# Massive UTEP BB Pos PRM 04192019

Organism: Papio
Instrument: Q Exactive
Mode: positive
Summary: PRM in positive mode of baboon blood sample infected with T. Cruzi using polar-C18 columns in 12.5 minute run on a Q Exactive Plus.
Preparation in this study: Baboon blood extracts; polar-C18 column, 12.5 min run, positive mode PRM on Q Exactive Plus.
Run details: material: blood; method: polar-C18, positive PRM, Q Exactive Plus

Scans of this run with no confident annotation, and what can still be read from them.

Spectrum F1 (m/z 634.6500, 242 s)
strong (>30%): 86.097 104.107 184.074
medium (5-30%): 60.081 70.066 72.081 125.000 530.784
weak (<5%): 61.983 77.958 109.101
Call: Fragments with one fitting formula: 104.107 C5H14NO+, 86.097 C5H12N+, 72.081 C4H10N+, 70.066 C4H8N+, 60.081 C3H10N+. Often a marker: 104.107 (choline); isomers are possible. No confident formula. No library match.

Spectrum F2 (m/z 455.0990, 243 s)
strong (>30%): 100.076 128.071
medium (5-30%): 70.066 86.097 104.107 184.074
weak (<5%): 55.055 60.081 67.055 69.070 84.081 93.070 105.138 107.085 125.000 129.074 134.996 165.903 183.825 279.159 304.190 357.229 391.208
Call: Fragments with one fitting formula: 104.107 C5H14NO+, 86.097 C5H12N+, 70.066 C4H8N+. Often a marker: 104.107 (choline), 70.066 (proline immonium); isomers are possible. No confident formula. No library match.

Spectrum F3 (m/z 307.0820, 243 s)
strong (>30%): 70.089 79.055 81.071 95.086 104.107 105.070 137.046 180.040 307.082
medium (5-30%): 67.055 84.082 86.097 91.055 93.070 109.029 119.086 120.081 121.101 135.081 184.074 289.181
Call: Tentative composition C16H11N4O3+. A better scan would help confirm this.

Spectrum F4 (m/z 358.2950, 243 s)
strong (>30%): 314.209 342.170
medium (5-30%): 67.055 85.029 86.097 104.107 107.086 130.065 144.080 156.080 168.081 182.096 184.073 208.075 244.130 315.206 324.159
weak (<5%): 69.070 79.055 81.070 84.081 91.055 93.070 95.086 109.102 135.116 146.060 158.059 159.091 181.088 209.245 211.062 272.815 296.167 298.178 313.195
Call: Tentative composition C20H40NO4+. A better scan would help confirm this.

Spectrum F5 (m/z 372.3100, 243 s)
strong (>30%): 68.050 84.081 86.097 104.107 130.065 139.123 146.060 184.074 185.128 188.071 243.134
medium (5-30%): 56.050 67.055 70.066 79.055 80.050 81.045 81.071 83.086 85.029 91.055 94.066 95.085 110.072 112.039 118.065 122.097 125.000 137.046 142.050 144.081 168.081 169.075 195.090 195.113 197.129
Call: Fragments with one fitting formula: 142.050 C6H8NO3+, 130.065 C9H8N+, 122.097 C8H12N+, 118.065 C8H8N+, 112.039 C5H6NO2+, 104.107 C5H14NO+, 94.066 C6H8N+, 91.055 C7H7+, 86.097 C5H12N+, 85.029 C4H5O2+, 84.081 C5H10N+, 83.086 C6H11+, 81.071 C6H9+, 81.045 C4H5N2+, 80.050 C5H6N+, 79.055 C6H7+, 70.066 C4H8N+, 68.050 C4H6N+, 67.055 C5H7+, 56.050 C3H6N+. Often a marker: 130.065 (indole methylene), 104.107 (choline), 84.081 (lysine or pipecolate immonium); isomers are possible. No confident formula. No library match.

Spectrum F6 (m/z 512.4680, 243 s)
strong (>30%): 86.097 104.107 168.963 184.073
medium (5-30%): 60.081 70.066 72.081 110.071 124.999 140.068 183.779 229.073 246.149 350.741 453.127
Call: Fragments with one fitting formula: 104.107 C5H14NO+, 86.097 C5H12N+, 72.081 C4H10N+, 70.066 C4H8N+, 60.081 C3H10N+. Often a marker: 104.107 (choline); isomers are possible. No confident formula. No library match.

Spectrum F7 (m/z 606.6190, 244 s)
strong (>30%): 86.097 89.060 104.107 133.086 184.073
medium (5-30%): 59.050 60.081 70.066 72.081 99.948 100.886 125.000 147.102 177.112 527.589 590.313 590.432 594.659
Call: Fragments with one fitting formula: 104.107 C5H14NO+, 89.060 C4H9O2+, 86.097 C5H12N+, 72.081 C4H10N+, 70.066 C4H8N+, 60.081 C3H10N+, 59.050 C3H7O+. Often a marker: 104.107 (choline), 89.060 (polyethylene glycol unit); isomers are possible. No confident formula. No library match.

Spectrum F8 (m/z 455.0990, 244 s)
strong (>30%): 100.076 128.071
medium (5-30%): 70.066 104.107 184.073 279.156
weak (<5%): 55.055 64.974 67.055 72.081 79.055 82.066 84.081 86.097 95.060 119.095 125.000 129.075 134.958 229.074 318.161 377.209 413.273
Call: Fragments with one fitting formula: 104.107 C5H14NO+, 70.066 C4H8N+. Often a marker: 70.066 (proline immonium); isomers are possible. No confident formula. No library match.

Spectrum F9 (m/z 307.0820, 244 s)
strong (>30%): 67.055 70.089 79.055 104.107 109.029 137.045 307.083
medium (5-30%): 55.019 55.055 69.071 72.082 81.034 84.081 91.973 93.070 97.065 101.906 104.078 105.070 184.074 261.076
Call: Tentative composition C16H11N4O3+. A better scan would help confirm this.

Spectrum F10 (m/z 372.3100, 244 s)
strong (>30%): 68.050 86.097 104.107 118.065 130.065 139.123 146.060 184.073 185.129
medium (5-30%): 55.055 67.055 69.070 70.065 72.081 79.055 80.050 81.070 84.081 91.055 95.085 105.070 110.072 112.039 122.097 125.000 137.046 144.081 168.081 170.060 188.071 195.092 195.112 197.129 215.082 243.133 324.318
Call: Fragments with one fitting formula: 122.097 C8H12N+, 118.065 C8H8N+, 105.070 C8H9+, 104.107 C5H14NO+, 91.055 C7H7+, 86.097 C5H12N+, 84.081 C5H10N+, 81.070 C6H9+, 80.050 C5H6N+, 79.055 C6H7+, 72.081 C4H10N+, 70.065 C4H8N+, 69.070 C5H9+, 68.050 C4H6N+, 67.055 C5H7+, 55.055 C4H7+. Often a marker: 104.107 (choline); isomers are possible. No confident formula. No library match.

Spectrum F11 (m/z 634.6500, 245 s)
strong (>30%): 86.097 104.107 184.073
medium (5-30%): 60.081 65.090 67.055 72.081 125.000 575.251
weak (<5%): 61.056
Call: Fragments with one fitting formula: 104.107 C5H14NO+, 86.097 C5H12N+, 72.081 C4H10N+, 67.055 C5H7+, 60.081 C3H10N+. Often a marker: 104.107 (choline); isomers are possible. No confident formula. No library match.

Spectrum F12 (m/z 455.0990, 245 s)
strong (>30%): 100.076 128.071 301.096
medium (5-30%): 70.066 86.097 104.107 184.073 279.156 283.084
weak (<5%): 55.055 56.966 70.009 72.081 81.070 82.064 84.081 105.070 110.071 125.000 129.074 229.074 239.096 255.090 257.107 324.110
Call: Fragments with one fitting formula: 104.107 C5H14NO+, 86.097 C5H12N+, 70.066 C4H8N+. Often a marker: 70.066 (proline immonium); isomers are possible. No confident formula. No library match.

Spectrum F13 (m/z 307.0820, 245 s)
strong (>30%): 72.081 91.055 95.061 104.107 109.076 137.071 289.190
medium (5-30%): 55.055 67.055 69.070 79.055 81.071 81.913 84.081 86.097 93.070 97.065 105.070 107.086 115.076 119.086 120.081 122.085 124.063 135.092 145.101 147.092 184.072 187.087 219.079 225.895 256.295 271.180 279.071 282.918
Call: Fragments with one fitting formula: 119.086 C9H11+, 109.076 C6H9N2+, 107.086 C8H11+, 105.070 C8H9+, 104.107 C5H14NO+, 95.061 C5H7N2+, 93.070 C7H9+, 91.055 C7H7+, 86.097 C5H12N+, 84.081 C5H10N+, 81.071 C6H9+, 79.055 C6H7+, 72.081 C4H10N+, 69.070 C5H9+, 67.055 C5H7+, 55.055 C4H7+. Often a marker: 104.107 (choline), 91.055 (benzyl or tropylium); isomers are possible. No confident formula. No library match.

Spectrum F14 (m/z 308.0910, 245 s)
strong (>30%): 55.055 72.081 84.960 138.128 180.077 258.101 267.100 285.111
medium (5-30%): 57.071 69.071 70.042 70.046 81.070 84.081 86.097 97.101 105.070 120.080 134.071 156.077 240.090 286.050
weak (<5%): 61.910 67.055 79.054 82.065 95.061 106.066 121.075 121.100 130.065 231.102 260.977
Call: Fragments with one fitting formula: 105.070 C8H9+, 97.101 C7H13+, 86.097 C5H12N+, 84.081 C5H10N+, 81.070 C6H9+, 72.081 C4H10N+, 69.071 C5H9+, 57.071 C4H9+, 55.055 C4H7+. Often a marker: 84.081 (lysine or pipecolate immonium); isomers are possible. No confident formula. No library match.

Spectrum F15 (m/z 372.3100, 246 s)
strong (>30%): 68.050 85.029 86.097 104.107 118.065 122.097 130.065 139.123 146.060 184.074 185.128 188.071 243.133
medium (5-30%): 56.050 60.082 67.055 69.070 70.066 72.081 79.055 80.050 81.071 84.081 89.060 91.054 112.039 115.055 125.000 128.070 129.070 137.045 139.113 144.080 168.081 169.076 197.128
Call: Fragments with one fitting formula: 139.123 C8H15N2+, 139.113 C9H15O+, 122.097 C8H12N+, 118.065 C8H8N+, 115.055 C9H7+, 104.107 C5H14NO+, 89.060 C4H9O2+, 86.097 C5H12N+, 85.029 C4H5O2+, 84.081 C5H10N+, 81.071 C6H9+, 80.050 C5H6N+, 79.055 C6H7+, 72.081 C4H10N+, 70.066 C4H8N+, 69.070 C5H9+, 68.050 C4H6N+, 67.055 C5H7+, 60.082 C3H10N+, 56.050 C3H6N+. Often a marker: 104.107 (choline), 89.060 (polyethylene glycol unit), 85.029 (the acylcarnitine marker); isomers are possible. No confident formula. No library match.
